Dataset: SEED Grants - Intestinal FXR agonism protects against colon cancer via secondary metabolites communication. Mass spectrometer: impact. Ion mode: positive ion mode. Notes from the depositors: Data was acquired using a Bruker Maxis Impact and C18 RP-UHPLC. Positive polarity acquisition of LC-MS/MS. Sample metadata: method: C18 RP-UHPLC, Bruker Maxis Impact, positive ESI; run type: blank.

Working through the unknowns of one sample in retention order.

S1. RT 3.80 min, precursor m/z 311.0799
108.0453 407
127.0506 47 (C5H7N2O2+)
141.0534 97
154.0622 124 (C8H10O3+•)
156.0152 231
156.0764 1000 (C6H10N3O2+ (*Nc1cc(OC)nc(OC)n1))
157.0798 56
173.0581 117 (C9H7N3O+•)
218.0217 117 (C6H8N3O4S+ (*S(=O)(=O)Nc1cc(OC)nc(OC)n1))
230.0794 71
245.1038 149 (C12H13N4O2+)
311.0801 289 (C12H15N4O4S+ precursor)
ID: Likely Sulfadimethoxine, COc1cc(NS(=O)(=O)c2ccc(N)cc2)nc(OC)n1 (C12H14N4O4S, [M+H]+). Class: Benzene and substituted derivatives. Confidence 0.76.
Candidates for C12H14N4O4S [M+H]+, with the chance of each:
  Sulfadimethoxine, COc1cc(NS(=O)(=O)c2ccc(N)cc2)nc(OC)n1, p=76%
  sulphamoprine, COc1cc(OC)nc(NS(=O)(=O)c2ccc(N)cc2)n1, p=9%
  Sulfadoxine, COc1ncnc(NS(=O)(=O)c2ccc(N)cc2)c1OC, p=5%
  something else, p=10%

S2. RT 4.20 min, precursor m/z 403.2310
98.9990 43
115.0127 40
135.0065 41
169.1423 43
227.9133 41
247.9409 82
273.1685 44 (C14H25O5+)
280.9850 44
331.2107 1000 (C17H31O6+)
332.2148 132
345.8771 46
403.2296 496 (C18H36NaO8+ precursor)
ID: C18H36NaO8+; most likely C18H36O8 as [M+Na]+. No structure assigned. This scan alone may not settle the call. Confidence 0.74.
Candidates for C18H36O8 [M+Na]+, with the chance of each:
  CC(O)COC(C)COC(C)COC(C)COC(C)COCCC(=O)O, p=23%
  CCC(C)COCCOCCOCCOCCOCCOCCC(=O)O, p=9%
  something else, p=68%

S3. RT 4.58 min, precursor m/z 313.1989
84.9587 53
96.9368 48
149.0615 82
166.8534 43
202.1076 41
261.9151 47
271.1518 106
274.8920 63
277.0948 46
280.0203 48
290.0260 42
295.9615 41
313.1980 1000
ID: Tentative composition C15H30NaO5+. This scan alone may not settle the call.

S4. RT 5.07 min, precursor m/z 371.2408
137.0940 14 (C7H14NaO+)
175.0250 13
178.9828 17
193.0435 20
201.1263 17 (C14H17O+)
202.1051 15
301.0637 14
311.9391 12
313.2024 18
315.2119 19
329.0928 15
329.1944 193 (C15H30NaO6+)
330.1993 14
331.2170 47
353.9526 14
371.2399 1000 (C18H36NaO6+ precursor)
ID: C18H36NaO6+; most likely C18H36O6 as [M+Na]+. No structure assigned. This scan alone may not settle the call. Confidence 0.87.

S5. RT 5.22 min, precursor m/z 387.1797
93.0703 63 (C7H9+)
95.0775 76
99.0440 74 (C5H7O2+)
103.0551 70 (C8H7+)
105.0706 1000 (C8H9+)
106.0704 110
118.9987 54
121.0650 136 (C8H9O+)
145.0691 53
173.0450 55 (C7H9O5+)
202.0099 58
218.9520 78
244.0771 75
248.9259 57
277.0994 88
283.1591 65
285.1469 64 (C18H21O3+)
303.9955 57
341.2079 65
345.2326 69
366.9397 67
370.9743 70
ID: C22H27O6+; most likely C22H26O6 as [M+H]+. No structure assigned. Confidence 0.80.
Candidates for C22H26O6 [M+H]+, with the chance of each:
  Cc1ccc(C2OC3COC(c4ccc(C)cc4)OC3C(C(O)CO)O2)cc1, p=44%
  Cc1ccc(C2OC3COC(c4ccccc4C)OC3C(C(O)CO)O2)cc1, p=10%
  Cc1cccc(C2OC3COC(c4cccc(C)c4)OC3C(C(O)CO)O2)c1, p=3%
  something else, p=43%

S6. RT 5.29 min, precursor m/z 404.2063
85.0282 43 (C4H5O2+)
91.0534 65 (C7H7+)
93.0699 184 (C7H9+)
93.0968 45
105.0696 1000 (C8H9+)
106.0722 182
111.0424 63
119.0512 66
121.0636 704
123.0152 49
129.0535 108 (C6H9O3+)
129.0749 41
131.0806 46
137.0118 47
166.0349 44 (C4H8NO6+)
203.0236 46
ID: Tentative composition C22H30NO6+. This scan alone may not settle the call. Confidence 0.74.

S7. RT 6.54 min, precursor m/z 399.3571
95.0844 71
111.0917 77 (C6H11N2+)
114.0953 71
115.9602 156
131.9744 91
133.9784 100
149.9657 135
151.9890 90
177.9903 76
228.9143 98
292.9322 133
296.2934 1000 (C19H38NO+)
297.2957 94
298.3005 77
305.8462 75
309.9773 137
327.9858 74
353.9631 89
354.8370 72
373.9810 76
379.3151 86
382.7387 79
ID: C23H47N2O3+; most likely C23H46N2O3 as [M+H]+. No structure assigned. Class: Carboxylic acids and derivatives. Confidence 0.88.
Candidates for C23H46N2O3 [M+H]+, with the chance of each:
  pendecamaine, CCCCCCCCCCCCCCCC(=O)NCCC[N+](C)(C)CC(=O)[O-], p=46%
  something else, p=54%

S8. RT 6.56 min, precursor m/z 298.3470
110.0558 14
123.0822 10
151.8519 11
156.1721 33
158.1895 201 (C10H24N+)
184.2047 52 (C12H26N+)
185.7823 12
186.2209 255 (C12H28N+)
187.2254 44
188.0951 12
199.0793 11
202.8745 11
219.8522 12
230.8711 14
283.2610 18
298.3464 1000 (C20H44N+ precursor)
ID: Ion formula C20H44N+; adduct and structure open. This scan alone may not settle the call. Confidence 0.94.

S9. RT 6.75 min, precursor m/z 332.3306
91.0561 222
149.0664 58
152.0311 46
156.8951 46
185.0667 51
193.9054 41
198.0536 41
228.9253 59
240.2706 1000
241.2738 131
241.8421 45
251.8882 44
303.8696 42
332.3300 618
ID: Ion formula C23H42N+; adduct and structure open. This scan alone may not settle the call.

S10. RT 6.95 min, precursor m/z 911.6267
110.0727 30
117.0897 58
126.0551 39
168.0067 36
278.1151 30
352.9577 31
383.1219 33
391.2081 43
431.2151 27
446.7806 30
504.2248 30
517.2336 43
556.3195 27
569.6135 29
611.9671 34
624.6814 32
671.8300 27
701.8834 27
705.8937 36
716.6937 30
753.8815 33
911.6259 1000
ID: Tentative composition C45H92NaO16+. Another ion of the same compound would help confirm this.

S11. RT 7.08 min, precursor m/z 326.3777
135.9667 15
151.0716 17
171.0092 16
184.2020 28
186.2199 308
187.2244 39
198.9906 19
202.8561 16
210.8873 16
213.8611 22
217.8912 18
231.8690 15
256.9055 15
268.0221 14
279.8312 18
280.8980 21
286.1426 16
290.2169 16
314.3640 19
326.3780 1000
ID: Tentative composition C22H48N+.

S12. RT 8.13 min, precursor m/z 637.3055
147.1172 129 (C11H15+)
239.0482 57
295.1111 53 (C22H15O+)
337.0251 456 (C18H10O5P+)
355.0316 43
393.0856 387 (C15H23O8P2+)
394.0880 51
413.0525 41 (C17H19O8P2+)
469.1222 108
525.1806 473 (C25H35O8P2+)
526.1860 103
581.2438 1000 (C29H43O8P2+)
582.2446 232
583.2491 43
637.3055 118 (C33H51O8P2+ precursor)
ID: Tentative composition C33H51O8P2+. Confidence 0.58.
Candidates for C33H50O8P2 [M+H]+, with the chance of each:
  CC(C)(C)c1ccc(OP2(=O)OCC3(CO2)COP(=O)(Oc2ccc(C(C)(C)C)cc2C(C)(C)C)OC3)c(C(C)(C)C)c1, p=47%
  something else, p=53%

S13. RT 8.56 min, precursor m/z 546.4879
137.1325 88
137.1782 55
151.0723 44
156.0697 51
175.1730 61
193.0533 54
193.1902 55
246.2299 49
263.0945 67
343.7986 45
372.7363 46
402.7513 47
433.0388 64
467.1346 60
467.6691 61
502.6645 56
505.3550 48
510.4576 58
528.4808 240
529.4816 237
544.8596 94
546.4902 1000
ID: Tentative composition C35H64NO3+.

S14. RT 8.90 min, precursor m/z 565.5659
90.9728 47
134.0056 50
281.2978 93
282.2801 896 (C18H36NO+)
283.2811 215
299.3005 103
309.3286 98
310.3107 1000 (C20H40NO+)
311.3107 233
327.3358 110 (C20H43N2O+)
328.3387 87
361.2717 52
563.4949 63
565.5666 44 (C36H73N2O2+ precursor)
ID: [M+H]+ of C36H72N2O2; probably N-[2-(hexadecanoylamino)ethyl]octadecanamide, CCCCCCCCCCCCCCCCCC(=O)NCCNC(=O)CCCCCCCCCCCCCCC or a near isomer. Class: Fatty Acyls. This scan alone may not settle the call. Confidence 0.74.
Candidates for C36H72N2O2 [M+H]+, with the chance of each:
  N-[2-(hexadecanoylamino)ethyl]octadecanamide, CCCCCCCCCCCCCCCCCC(=O)NCCNC(=O)CCCCCCCCCCCCCCC, p=74%
  something else, p=26%

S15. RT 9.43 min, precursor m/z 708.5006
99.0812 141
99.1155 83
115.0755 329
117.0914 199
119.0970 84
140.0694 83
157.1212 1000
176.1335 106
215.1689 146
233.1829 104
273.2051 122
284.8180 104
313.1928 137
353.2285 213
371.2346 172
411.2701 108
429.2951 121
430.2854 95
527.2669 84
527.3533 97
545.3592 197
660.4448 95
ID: By mass alone: 117.0914 C6H13O2+, 115.0755 C6H11O2+.

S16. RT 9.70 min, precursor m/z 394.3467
134.0982 83
135.1030 15
147.1166 14 (C11H15+)
153.9376 16
251.1642 29
282.2305 15
297.1425 17
307.1212 18
308.1504 12
322.2512 162 (C23H32N+)
323.2599 68 (C23H33N+•)
325.3735 12
350.8278 14
394.3453 1000 (C28H44N+ precursor)
ID: [M+H]+ of C28H43N; probably DODPA, CC(C)(C)CC(C)(C)c1ccc(Nc2ccc(C(C)(C)CC(C)(C)C)cc2)cc1 or a near isomer. Class: Benzene and substituted derivatives. This scan alone may not settle the call. Confidence 0.74.
Candidates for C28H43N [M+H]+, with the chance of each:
  DODPA, CC(C)(C)CC(C)(C)c1ccc(Nc2ccc(C(C)(C)CC(C)(C)C)cc2)cc1, p=43%
  CCCCCC(C)(C)c1ccc(Nc2ccc(C(C)(C)CCCCC)cc2)cc1, p=9%
  CCCC(C)C(C)(C)c1ccc(Nc2ccc(C(C)(C)C(C)CCC)cc2)cc1, p=3%
  something else, p=45%

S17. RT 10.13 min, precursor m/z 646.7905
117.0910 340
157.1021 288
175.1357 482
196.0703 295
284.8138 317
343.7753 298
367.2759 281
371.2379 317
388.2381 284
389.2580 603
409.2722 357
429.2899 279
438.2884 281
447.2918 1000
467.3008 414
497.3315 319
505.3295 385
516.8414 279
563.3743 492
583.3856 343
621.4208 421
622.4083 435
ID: By mass alone: 117.0910 C6H13O2+.

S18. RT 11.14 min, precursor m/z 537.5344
281.2993 180
282.2801 1000 (C18H36NO+)
283.2836 202
284.2893 41
299.3053 139 (C18H39N2O+)
537.5335 49 (C34H69N2O2+ precursor)
ID: C34H69N2O2+; most likely C34H68N2O2 as [M+H]+. No structure assigned. This scan alone may not settle the call. Confidence 0.93.
Candidates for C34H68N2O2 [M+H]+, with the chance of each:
  N-[2-(hexadecanoylamino)ethyl]hexadecanamide, CCCCCCCCCCCCCCCC(=O)NCCNC(=O)CCCCCCCCCCCCCCC, p=45%
  something else, p=55%

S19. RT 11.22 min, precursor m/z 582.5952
101.0726 42
228.0823 41
231.0653 52
281.2929 90
282.2790 1000 (C18H36NO+)
283.2804 250
299.3036 438 (C18H39N2O+)
300.3131 183
310.3069 47
345.1547 50
354.9793 59
414.0590 42
519.5416 44
537.5299 111
538.5400 70
579.6584 49
ID: [M+NH4]+ of C36H72N2O2; a weak lead is N-[2-(hexadecanoylamino)ethyl]octadecanamide, CCCCCCCCCCCCCCCCCC(=O)NCCNC(=O)CCCCCCCCCCCCCCC or something close to it. Confidence 0.69.
Candidates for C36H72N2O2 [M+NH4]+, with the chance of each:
  N-[2-(hexadecanoylamino)ethyl]octadecanamide, CCCCCCCCCCCCCCCCCC(=O)NCCNC(=O)CCCCCCCCCCCCCCC, p=69%
  something else, p=31%

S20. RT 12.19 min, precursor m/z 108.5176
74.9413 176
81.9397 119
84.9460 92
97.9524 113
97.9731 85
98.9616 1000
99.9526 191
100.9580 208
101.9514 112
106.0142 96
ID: Likely inorganic or metal-containing ion. Confidence 0.80.

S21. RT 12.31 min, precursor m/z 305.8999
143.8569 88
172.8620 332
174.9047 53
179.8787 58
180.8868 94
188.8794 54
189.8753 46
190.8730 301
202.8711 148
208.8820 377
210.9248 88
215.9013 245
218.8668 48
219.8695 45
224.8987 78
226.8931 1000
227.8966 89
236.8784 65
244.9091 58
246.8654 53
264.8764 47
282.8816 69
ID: Likely inorganic or metal-containing ion. Confidence 0.80.

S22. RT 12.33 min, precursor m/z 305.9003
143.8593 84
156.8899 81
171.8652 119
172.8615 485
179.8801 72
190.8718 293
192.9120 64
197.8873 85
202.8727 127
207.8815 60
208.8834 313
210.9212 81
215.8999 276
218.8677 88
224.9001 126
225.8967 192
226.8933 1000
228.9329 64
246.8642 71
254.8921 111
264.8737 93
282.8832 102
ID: Likely inorganic or metal-containing ion. Confidence 0.80.
